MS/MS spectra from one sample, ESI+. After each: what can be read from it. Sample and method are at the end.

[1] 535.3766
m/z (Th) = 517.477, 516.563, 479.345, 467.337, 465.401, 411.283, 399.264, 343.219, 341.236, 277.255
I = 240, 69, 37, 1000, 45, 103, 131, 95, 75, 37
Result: Best ion formula, uncertain: C35H51O4+. A better scan would help confirm this. Some main peaks are unassigned, so the spectrum may be mixed. Retention time: 15.9 min.

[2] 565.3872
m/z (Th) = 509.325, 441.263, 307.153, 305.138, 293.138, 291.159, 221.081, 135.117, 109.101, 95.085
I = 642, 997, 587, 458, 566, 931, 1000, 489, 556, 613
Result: Ion C36H53O5+, likely [M+H]+ of C36H52O5; structure open. Retention time: 15.9 min.
Assigned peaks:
- 509.325 C32H45O5+ (loss of C4H8)
- 441.263 C27H37O5+
- 307.153 C17H23O5+
- 305.138 C17H21O5+
- 293.138 C16H21O5+
- 291.159 C17H23O4+
- 221.081 C12H13O4+
- 135.117 C10H15+
- 109.101 C8H13+
- 95.085 C7H11+
Candidates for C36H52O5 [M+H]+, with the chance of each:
- 0.11 CCC(C)C(=O)C12C(=O)C3=C(OC(C)(C)C4OC34)C(CC=C(C)C)(CC(CC=C(C)C)C1(C)CCC=C(C)C)C2=O (in silico)
- 0.03 C=C(C)C=CCC1(C)C(CC=C(C)C)CC2(CC=C(C)C)C(=O)C3=C(OC(C(C)(C)O)C3)C1(C(=O)C(C)CC)C2=O (in silico)
- 0.86 something else

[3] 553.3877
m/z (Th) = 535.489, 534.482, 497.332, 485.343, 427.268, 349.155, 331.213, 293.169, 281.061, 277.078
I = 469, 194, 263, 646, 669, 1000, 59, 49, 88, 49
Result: Best ion formula, uncertain: C35H53O5+. A better scan would help confirm this. Some main peaks are unassigned, so the spectrum may be mixed. Retention time: 16.0 min.

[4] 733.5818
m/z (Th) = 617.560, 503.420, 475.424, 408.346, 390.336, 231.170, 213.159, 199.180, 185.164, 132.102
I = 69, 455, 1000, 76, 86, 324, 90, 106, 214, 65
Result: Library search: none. Tentative formulas, best first: C40H82N2O7P+ (97% of fragment height). If right, neutral C40H81N2O7P, [M+H]+. Under C40H82N2O7P+: fragments: 503.420 C29H60O4P+, 475.424 C28H60O3P+, 408.346 C25H46NO3+, 390.336 C25H44NO2+, 231.170 C11H23N2O3+, 213.159 C11H21N2O2+, 199.180 C11H23N2O+, 185.164 C10H21N2O+, 132.102 C6H14NO2+. Retention time: 16.1 min.

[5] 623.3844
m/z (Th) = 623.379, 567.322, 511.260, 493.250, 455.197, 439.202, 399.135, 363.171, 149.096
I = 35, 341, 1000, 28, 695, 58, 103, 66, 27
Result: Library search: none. Tentative formulas, best first: C38H56O5P+ (98% of fragment height). Losses from the precursor: C4H8 to 567.322. Retention time: 16.2 min.

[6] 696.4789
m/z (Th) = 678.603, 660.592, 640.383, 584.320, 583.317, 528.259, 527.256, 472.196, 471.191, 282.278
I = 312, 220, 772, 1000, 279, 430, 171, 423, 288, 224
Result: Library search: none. Formula: undetermined. Retention time: 16.2 min.

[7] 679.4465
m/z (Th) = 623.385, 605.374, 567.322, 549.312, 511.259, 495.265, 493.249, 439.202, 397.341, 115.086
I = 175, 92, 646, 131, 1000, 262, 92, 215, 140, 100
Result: Best ion formula, uncertain: C42H64O5P+. Retention time: 16.3 min.
Assigned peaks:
- 623.385 C38H56O5P+ (loss of C4H8)
- 605.374 C38H54O4P+ (loss of C4H10O)
- 567.322 C34H48O5P+
- 549.312 C34H46O4P+
- 511.259 C30H40O5P+
- 495.265 C30H40O4P+
- 493.249 C30H38O4P+
- 439.202 C26H32O4P+
Candidates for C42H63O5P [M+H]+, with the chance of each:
- 0.14 CC(C)(C)c1ccc(OP(=O)(Oc2ccc(C(C)(C)C)cc2C(C)(C)C)Oc2ccc(C(C)(C)CO)cc2C(C)(C)C)c(C(C)(C)C)c1 (in silico)
- 0.86 something else

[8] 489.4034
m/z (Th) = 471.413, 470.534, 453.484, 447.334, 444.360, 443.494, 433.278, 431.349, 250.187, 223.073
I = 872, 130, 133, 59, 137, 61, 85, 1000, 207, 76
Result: Best ion formula, uncertain: C30H53N2O3+. A better scan would help confirm this. Retention time: 16.3 min.

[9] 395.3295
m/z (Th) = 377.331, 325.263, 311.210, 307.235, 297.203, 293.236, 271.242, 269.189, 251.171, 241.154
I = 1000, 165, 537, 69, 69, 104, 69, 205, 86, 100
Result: Composition C28H43O+; not identified further. A better scan would help confirm this. Some main peaks are unassigned, so the spectrum may be mixed. Retention time: 16.3 min.

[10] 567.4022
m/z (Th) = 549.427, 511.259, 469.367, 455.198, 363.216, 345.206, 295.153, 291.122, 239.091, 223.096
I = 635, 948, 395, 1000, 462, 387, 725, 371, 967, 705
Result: Ion C36H55O5+, likely [M+H]+ of C36H54O5; structure open. Retention time: 16.3 min.
Assigned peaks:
- 469.367 C31H49O3+ (loss of C5H6O2)
- 363.216 C21H31O5+
- 345.206 C21H29O4+
- 295.153 C16H23O5+
- 291.122 C16H19O5+
- 239.091 C12H15O5+
- 223.096 C12H15O4+

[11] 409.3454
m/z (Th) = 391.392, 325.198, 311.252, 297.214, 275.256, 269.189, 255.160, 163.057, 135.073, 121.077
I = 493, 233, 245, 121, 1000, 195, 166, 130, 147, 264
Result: Composition C29H45O+; not identified further. A better scan would help confirm this. Some main peaks are unassigned, so the spectrum may be mixed. Retention time: 16.4 min.

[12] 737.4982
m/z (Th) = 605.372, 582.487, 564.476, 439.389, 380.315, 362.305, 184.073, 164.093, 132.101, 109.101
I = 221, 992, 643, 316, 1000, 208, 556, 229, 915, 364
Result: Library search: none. Formula: undetermined. Small ions: 132.101 C6H14NO2+, 109.101 C8H13+. Retention time: 16.5 min.

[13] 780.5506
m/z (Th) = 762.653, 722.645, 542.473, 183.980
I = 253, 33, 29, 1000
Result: Best ion formula, uncertain: C44H79NO8P+. Retention time: 16.6 min.

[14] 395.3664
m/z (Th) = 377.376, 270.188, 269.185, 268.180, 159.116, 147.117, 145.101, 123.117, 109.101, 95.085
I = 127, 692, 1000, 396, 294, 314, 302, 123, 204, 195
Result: Best ion formula, uncertain: C29H47+. A better scan would help confirm this. Retention time: 16.6 min.

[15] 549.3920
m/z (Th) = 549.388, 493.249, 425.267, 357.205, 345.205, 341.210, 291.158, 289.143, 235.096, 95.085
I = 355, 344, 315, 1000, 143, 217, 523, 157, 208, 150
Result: Best ion formula, uncertain: C36H53O4+. Retention time: 16.6 min.
Assigned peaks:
- 549.388 C36H53O4+ (precursor)
- 425.267 C27H37O4+
- 357.205 C22H29O4+
- 345.205 C21H29O4+
- 341.210 C22H29O3+
- 291.158 C17H23O4+
- 289.143 C17H21O4+
- 235.096 C13H15O4+
- 95.085 C7H11+

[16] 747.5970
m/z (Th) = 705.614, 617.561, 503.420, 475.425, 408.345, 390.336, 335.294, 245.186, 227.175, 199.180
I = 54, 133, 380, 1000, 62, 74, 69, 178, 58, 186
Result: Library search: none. Tentative formulas, best first: C41H84N2O7P+ (96% of fragment height). Retention time: 16.8 min.

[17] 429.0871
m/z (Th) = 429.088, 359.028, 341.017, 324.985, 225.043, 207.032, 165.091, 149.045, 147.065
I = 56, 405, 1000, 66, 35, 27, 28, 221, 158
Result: Reads as siloxane background ion. Retention time: 16.8 min.

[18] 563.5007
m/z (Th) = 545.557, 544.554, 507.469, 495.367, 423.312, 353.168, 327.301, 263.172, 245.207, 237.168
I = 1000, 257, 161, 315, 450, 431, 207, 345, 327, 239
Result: Composition C36H67O4+; not identified further. A better scan would help confirm this. Some main peaks are unassigned, so the spectrum may be mixed. Retention time: 16.9 min.

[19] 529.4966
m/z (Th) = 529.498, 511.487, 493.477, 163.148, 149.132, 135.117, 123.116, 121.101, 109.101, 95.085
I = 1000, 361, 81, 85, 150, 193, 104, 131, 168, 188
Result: Best ion formula, uncertain: C36H65O2+. Retention time: 17.0 min.
Assigned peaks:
- 529.498 C36H65O2+ (precursor)
- 511.487 C36H63O+ (loss of H2O)
- 493.477 C36H61+ (loss of 2 H2O)
- 163.148 C12H19+
- 149.132 C11H17+
- 135.117 C10H15+
- 123.116 C9H15+
- 121.101 C9H13+
- 109.101 C8H13+
- 95.085 C7H11+

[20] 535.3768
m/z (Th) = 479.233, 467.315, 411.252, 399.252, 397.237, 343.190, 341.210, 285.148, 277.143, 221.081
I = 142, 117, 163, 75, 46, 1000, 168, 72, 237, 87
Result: Best ion formula, uncertain: C35H51O4+. Likely class: Prenol lipids. Retention time: 17.0 min.
Assigned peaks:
- 467.315 C30H43O4+ (loss of C5H8)
- 411.252 C26H35O4+
- 399.252 C25H35O4+
- 397.237 C25H33O4+
- 343.190 C21H27O4+
- 341.210 C22H29O3+
- 285.148 C18H21O3+
- 277.143 C16H21O4+
- 221.081 C12H13O4+

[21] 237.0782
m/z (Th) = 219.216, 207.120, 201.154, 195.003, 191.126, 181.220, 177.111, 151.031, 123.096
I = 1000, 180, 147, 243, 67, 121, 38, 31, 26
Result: Best ion formula, uncertain: C12H14ClN2O+. A better scan would help confirm this. Some main peaks are unassigned, so the spectrum may be mixed. Retention time: 17.1 min.

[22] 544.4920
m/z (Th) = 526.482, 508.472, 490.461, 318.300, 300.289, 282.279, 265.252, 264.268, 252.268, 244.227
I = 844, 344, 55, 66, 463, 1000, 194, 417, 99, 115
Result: A weak lead: Cer 32:0;O4, C32H65NO5, [M+H]+. Retention time: 17.1 min.
Assigned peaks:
- 526.482 C32H64NO4+ (loss of H2O)
- 508.472 C32H62NO3+ (loss of 2 H2O)
- 490.461 C32H60NO2+ (loss of 3 H2O)
- 318.300 C18H40NO3+
- 300.289 C18H38NO2+
- 282.279 C18H36NO+
- 265.252 C18H33O+
- 264.268 C18H34N+
- 252.268 C17H34N+
- 244.227 C14H30NO2+

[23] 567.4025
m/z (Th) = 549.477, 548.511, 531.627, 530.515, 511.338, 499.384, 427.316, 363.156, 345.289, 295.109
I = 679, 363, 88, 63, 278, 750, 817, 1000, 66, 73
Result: Best ion formula, uncertain: C36H55O5+. Some main peaks are unassigned, so the spectrum may be mixed. Retention time: 17.1 min.

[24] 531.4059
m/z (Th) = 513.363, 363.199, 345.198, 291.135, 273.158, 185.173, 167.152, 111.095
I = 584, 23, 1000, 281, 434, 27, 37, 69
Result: Best ion formula, uncertain: C30H59O5S+. A better scan would help confirm this. Some main peaks are unassigned, so the spectrum may be mixed. Retention time: 17.2 min.

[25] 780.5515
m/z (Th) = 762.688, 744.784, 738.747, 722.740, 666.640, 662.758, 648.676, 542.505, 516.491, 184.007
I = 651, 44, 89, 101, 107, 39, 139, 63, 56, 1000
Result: Best ion formula, uncertain: C44H79NO8P+. Retention time: 17.2 min.

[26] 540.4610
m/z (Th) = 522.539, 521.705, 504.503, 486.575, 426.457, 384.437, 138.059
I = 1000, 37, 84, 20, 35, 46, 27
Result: Composition C32H62NO5+; not identified further. A better scan would help confirm this. Some main peaks are unassigned, so the spectrum may be mixed. Retention time: 17.2 min.

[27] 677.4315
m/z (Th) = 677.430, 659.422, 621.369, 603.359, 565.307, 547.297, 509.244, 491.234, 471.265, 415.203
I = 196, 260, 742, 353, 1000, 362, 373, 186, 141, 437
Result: Best ion formula, uncertain: C42H62O5P+. Retention time: 17.3 min.
Assigned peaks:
- 677.430 C42H62O5P+ (precursor)
- 659.422 C42H60O4P+ (loss of H2O)
- 621.369 C38H54O5P+ (loss of C4H8)
- 603.359 C38H52O4P+ (loss of C4H10O)
- 565.307 C34H46O5P+
- 547.297 C34H44O4P+
- 509.244 C30H38O5P+
- 491.234 C30H36O4P+
- 471.265 C28H40O4P+
- 415.203 C24H32O4P+

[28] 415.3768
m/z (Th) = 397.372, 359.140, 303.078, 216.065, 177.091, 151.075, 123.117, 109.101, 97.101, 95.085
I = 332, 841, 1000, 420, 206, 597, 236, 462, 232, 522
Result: Ion C25H51O4+, likely [M+H]+ of C25H50O4; structure open. Retention time: 17.3 min.

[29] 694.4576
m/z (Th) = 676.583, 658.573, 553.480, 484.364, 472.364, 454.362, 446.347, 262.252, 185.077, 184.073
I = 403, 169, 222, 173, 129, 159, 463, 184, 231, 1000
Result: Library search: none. Formula: undetermined. Retention time: 17.3 min.

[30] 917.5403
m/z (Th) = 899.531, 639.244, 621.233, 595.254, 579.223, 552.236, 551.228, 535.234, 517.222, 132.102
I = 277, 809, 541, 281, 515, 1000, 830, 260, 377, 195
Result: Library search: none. Formula: undetermined. Losses from the precursor: H2O to 899.531. Small ions: 132.102 C6H14NO2+. Retention time: 17.3 min.

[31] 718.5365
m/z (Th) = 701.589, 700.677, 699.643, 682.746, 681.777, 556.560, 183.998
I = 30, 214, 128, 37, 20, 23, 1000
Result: Best ion formula, uncertain: C39H77NO8P+. A better scan would help confirm this. Some main peaks are unassigned, so the spectrum may be mixed. Retention time: 17.4 min.

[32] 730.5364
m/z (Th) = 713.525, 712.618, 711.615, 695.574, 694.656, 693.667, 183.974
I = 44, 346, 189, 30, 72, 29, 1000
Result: Best ion formula, uncertain: C40H77NO8P+. A better scan would help confirm this. Some main peaks are unassigned, so the spectrum may be mixed. Retention time: 17.4 min.

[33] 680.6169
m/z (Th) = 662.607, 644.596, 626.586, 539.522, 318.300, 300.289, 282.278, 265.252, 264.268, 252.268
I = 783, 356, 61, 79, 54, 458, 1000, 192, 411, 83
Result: Probably Cer 42:2;O4, C42H81NO5, as [M+H]+. Retention time: 17.5 min.
Assigned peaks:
- 662.607 C42H80NO4+ (loss of H2O)
- 644.596 C42H78NO3+ (loss of 2 H2O)
- 626.586 C42H76NO2+ (loss of 3 H2O)
- 318.300 C18H40NO3+
- 300.289 C18H38NO2+
- 282.278 C18H36NO+
- 265.252 C18H33O+
- 264.268 C18H34N+
- 252.268 C17H34N+

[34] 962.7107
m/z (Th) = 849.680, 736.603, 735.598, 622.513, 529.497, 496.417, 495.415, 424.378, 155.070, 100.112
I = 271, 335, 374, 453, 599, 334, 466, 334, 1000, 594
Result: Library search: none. Formula: undetermined. Small ions: 155.070 C8H11O3+, 100.112 C6H14N+. Retention time: 17.5 min.

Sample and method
Source given for the study: soil microbial community
MS platform: LTQ Orbitrap Velos Pro
Time: 20 min after wet-up
Treatment: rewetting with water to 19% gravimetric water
Material: arid grassland soil
Method: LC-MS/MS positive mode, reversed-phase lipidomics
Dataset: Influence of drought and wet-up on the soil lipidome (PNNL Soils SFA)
